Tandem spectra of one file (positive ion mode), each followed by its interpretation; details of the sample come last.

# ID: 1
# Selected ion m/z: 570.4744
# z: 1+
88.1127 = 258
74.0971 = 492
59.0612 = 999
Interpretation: Fragments with one fitting formula: 88.1127 C5H14N+, 74.0971 C4H12N+, 59.0612 C2H7N2+. No confident formula. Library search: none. Elutes at 162 s.

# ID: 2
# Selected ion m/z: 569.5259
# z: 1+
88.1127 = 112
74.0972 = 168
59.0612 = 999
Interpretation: Best ion formula, uncertain: C34H69N2O4+. This ion alone may not settle the call. Elutes at 173 s.
Annotated peaks: 88.1127 = C5H14N+ | 74.0972 = C4H12N+ | 59.0612 = C2H7N2+

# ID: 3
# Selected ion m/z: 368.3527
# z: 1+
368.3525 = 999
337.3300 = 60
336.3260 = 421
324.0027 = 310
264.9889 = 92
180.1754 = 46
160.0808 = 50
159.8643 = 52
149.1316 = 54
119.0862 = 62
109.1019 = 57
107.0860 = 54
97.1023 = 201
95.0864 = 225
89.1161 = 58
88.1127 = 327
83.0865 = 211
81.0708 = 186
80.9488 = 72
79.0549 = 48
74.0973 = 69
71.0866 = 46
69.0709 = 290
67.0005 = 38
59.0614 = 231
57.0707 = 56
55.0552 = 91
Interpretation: Ion C23H46NO2+, likely [M+H]+ of C23H45NO2; structure open. Elutes at 188 s.
Annotated peaks: 368.3525 = precursor | 336.3260 = C22H42NO+ (CH4O lost) | 180.1754 = C12H22N+ (C11H24O2 lost) | 119.0862 = C9H11+ | 109.1019 = C8H13+ | 107.0860 = C8H11+ | 97.1023 = C7H13+ | 95.0864 = C7H11+ | 88.1127 = C5H14N+ | 83.0865 = C6H11+ | 81.0708 = C6H9+ | 79.0549 = C6H7+ | 74.0973 = C4H12N+ | 71.0866 = C5H11+ | 69.0709 = C5H9+ | 57.0707 = C4H9+ | 55.0552 = C4H7+

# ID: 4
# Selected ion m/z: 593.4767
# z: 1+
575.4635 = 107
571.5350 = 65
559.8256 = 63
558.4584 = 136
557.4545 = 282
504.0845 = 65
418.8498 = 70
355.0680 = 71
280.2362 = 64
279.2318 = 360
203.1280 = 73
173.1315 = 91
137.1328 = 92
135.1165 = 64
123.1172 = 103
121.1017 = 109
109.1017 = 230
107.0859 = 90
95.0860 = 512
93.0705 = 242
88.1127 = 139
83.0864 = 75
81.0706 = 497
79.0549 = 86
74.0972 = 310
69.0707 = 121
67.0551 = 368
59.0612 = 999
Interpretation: Best ion formula, uncertain: C36H65O6+. This ion alone may not settle the call. Elutes at 194 s.
Annotated peaks: 279.2318 = C18H31O2+ | 203.1280 = C10H19O4+ | 137.1328 = C10H17+ | 135.1165 = C10H15+ | 123.1172 = C9H15+ | 121.1017 = C9H13+ | 109.1017 = C8H13+ | 107.0859 = C8H11+ | 95.0860 = C7H11+ | 93.0705 = C7H9+ | 83.0864 = C6H11+ | 81.0706 = C6H9+ | 79.0549 = C6H7+ | 69.0707 = C5H9+ | 67.0551 = C5H7+

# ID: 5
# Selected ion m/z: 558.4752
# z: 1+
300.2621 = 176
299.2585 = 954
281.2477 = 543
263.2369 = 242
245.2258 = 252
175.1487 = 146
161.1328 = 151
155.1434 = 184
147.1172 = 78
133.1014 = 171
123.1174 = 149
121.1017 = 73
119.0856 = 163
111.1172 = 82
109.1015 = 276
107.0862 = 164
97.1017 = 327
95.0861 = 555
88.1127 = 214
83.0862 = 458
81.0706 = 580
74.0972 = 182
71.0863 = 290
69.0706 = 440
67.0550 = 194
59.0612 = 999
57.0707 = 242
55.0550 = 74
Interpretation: Best ion formula, uncertain: C32H64NO6+. This scan alone may not settle the call. Elutes at 203 s.
Annotated peaks: 299.2585 = C18H35O3+ | 281.2477 = C18H33O2+ | 263.2369 = C18H31O+ | 245.2258 = C18H29+ | 175.1487 = C13H19+ | 161.1328 = C12H17+ | 155.1434 = C10H19O+ | 147.1172 = C11H15+ | 133.1014 = C10H13+ | 123.1174 = C9H15+ | 121.1017 = C9H13+ | 119.0856 = C9H11+ | 111.1172 = C8H15+ | 109.1015 = C8H13+ | 107.0862 = C8H11+ | 97.1017 = C7H13+ | 95.0861 = C7H11+ | 83.0862 = C6H11+ | 81.0706 = C6H9+ | 71.0863 = C5H11+ | 69.0706 = C5H9+ | 67.0550 = C5H7+ | 57.0707 = C4H9+ | 55.0550 = C4H7+

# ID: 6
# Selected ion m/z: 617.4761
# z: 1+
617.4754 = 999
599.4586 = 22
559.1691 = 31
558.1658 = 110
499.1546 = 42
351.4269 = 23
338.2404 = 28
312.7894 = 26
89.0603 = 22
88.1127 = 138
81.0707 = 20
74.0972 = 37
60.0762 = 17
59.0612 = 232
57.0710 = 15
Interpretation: Fragments with one fitting formula: 89.0603 C4H9O2+, 88.1127 C5H14N+, 81.0707 C6H9+, 74.0972 C4H12N+, 59.0612 C2H7N2+, 57.0710 C4H9+. No confident formula. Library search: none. Elutes at 211 s.

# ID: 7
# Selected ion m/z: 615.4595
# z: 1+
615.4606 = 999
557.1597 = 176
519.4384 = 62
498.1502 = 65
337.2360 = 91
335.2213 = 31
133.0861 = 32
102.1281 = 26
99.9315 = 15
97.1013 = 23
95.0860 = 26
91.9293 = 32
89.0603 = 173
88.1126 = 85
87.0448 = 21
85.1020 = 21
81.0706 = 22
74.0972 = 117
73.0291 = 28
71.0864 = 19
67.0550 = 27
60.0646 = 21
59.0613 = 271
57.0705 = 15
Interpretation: Ion C36H64NaO6+, likely [M+Na]+ of C36H64O6; structure open. Elutes at 212 s.

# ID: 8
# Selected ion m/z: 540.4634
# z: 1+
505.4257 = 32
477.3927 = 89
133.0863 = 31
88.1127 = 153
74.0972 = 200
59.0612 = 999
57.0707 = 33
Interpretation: Fragments with one fitting formula: 88.1127 C5H14N+, 74.0972 C4H12N+, 59.0612 C2H7N2+. No confident formula. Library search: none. Elutes at 212 s.

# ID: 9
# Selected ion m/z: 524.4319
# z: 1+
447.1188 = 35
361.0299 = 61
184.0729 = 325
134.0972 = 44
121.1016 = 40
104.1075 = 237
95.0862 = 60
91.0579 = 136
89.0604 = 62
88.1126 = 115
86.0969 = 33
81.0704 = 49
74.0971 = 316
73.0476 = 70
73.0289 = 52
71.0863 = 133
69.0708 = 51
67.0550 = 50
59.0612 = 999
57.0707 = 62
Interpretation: Fragments with one fitting formula: 104.1075 C5H14NO+, 95.0862 C7H11+, 89.0604 C4H9O2+, 88.1126 C5H14N+, 74.0971 C4H12N+, 73.0289 C3H5O2+, 71.0863 C5H11+, 69.0708 C5H9+, 59.0612 C2H7N2+, 57.0707 C4H9+. Possible markers: 104.1075 (choline). No confident formula. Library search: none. Elutes at 213 s.

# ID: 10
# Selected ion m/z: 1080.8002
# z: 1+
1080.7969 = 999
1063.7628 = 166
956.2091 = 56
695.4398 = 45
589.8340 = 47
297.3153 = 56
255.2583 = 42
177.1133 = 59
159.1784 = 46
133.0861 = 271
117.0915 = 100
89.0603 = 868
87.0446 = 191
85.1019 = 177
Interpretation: Ion C54H114NO19+, likely [M+NH4]+ of C54H110O19; structure open. Elutes at 214 s.
Candidates for C54H110O19 [M+NH4]+, with the chance of each: CCCCCCCCCCCCCCCCCCOCCOCCOCCOCCOCCOCCOCCOCCOCCOCCOCCOCCOCCOCCOCCOCCOCCOCCO, p=0.48 | something else, p=0.52
Annotated peaks: 1080.7969 = precursor | 297.3153 = C20H41O+ | 177.1133 = C8H17O4+ | 133.0861 = C6H13O3+ | 117.0915 = C6H13O2+ | 89.0603 = C4H9O2+ | 87.0446 = C4H7O2+ | 85.1019 = C6H13+

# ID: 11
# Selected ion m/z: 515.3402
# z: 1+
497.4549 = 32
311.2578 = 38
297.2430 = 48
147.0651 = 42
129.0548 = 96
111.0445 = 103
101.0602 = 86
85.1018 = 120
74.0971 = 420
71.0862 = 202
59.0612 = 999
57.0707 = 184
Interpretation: Fragments with one fitting formula: 85.1018 C6H13+, 74.0971 C4H12N+, 71.0862 C5H11+, 59.0612 C2H7N2+, 57.0707 C4H9+. No confident formula. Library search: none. Elutes at 226 s.

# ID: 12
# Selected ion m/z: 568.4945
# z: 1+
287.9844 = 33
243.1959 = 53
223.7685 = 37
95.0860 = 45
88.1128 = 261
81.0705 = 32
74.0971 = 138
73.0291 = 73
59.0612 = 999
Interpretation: Fragments with one fitting formula: 88.1128 C5H14N+, 74.0971 C4H12N+, 73.0291 C3H5O2+, 59.0612 C2H7N2+. No confident formula. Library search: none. Elutes at 251 s.

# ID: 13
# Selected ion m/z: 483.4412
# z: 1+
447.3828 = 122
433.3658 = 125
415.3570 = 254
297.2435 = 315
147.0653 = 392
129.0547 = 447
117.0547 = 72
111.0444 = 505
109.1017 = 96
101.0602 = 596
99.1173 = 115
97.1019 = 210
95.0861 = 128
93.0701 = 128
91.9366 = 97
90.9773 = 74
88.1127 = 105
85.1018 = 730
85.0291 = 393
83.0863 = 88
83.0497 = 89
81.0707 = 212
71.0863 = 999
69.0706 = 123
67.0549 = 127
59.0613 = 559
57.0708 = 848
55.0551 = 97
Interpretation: Best ion formula, uncertain: C30H59O4+. Elutes at 252 s.
Candidates for C30H58O4 [M+H]+, with the chance of each: bis(10-methylundecyl) hexanedioate, CC(C)CCCCCCCCCOC(=O)CCCCC(=O)OCCCCCCCCCC(C)C, p=0.11 | didodecyl hexanedioate, CCCCCCCCCCCCOC(=O)CCCCC(=O)OCCCCCCCCCCCC, p=0.04 | something else, p=0.85
Annotated peaks: 297.2435 = C18H33O3+ (C12H26O lost) | 147.0653 = C6H11O4+ | 129.0547 = C6H9O3+ | 117.0547 = C5H9O3+ | 111.0444 = C6H7O2+ | 109.1017 = C8H13+ | 101.0602 = C5H9O2+ | 99.1173 = C7H15+ | 97.1019 = C7H13+ | 95.0861 = C7H11+ | 93.0701 = C7H9+ | 85.1018 = C6H13+ | 85.0291 = C4H5O2+ | 83.0863 = C6H11+ | 83.0497 = C5H7O+ | 81.0707 = C6H9+ | 71.0863 = C5H11+ | 69.0706 = C5H9+ | 67.0549 = C5H7+ | 57.0708 = C4H9+ | 55.0551 = C4H7+

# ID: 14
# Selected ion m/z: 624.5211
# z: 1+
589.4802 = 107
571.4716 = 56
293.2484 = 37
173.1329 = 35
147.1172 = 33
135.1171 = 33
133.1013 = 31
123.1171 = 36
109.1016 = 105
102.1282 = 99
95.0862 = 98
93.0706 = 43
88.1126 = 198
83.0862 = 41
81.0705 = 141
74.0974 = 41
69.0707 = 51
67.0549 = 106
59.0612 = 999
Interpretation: Best ion formula, uncertain: C37H70NO6+. This scan alone may not settle the call. Much of the strong signal is not assigned to this ion. Elutes at 254 s.

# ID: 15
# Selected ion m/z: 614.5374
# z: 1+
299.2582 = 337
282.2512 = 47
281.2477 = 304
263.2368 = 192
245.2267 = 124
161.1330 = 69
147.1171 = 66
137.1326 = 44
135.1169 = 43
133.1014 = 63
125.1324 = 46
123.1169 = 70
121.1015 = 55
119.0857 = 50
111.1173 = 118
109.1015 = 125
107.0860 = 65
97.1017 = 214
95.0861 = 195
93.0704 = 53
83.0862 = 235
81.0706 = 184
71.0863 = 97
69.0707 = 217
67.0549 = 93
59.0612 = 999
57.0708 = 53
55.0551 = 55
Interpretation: Best ion formula, uncertain: C36H72NO6+. Elutes at 264 s.
Annotated peaks: 299.2582 = C18H35O3+ | 281.2477 = C18H33O2+ | 263.2368 = C18H31O+ | 245.2267 = C18H29+ | 161.1330 = C12H17+ | 147.1171 = C11H15+ | 137.1326 = C10H17+ | 135.1169 = C10H15+ | 133.1014 = C10H13+ | 125.1324 = C9H17+ | 123.1169 = C9H15+ | 121.1015 = C9H13+ | 119.0857 = C9H11+ | 111.1173 = C8H15+ | 109.1015 = C8H13+ | 107.0860 = C8H11+ | 97.1017 = C7H13+ | 95.0861 = C7H11+ | 93.0704 = C7H9+ | 83.0862 = C6H11+ | 81.0706 = C6H9+ | 71.0863 = C5H11+ | 69.0707 = C5H9+ | 67.0549 = C5H7+ | 57.0708 = C4H9+ | 55.0551 = C4H7+

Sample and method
Organism: Homo sapiens
Preparation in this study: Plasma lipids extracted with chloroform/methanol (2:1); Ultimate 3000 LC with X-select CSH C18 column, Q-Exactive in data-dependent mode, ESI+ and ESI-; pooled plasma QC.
Extract: chloroform/methanol (2:1)
Material: plasma
Title: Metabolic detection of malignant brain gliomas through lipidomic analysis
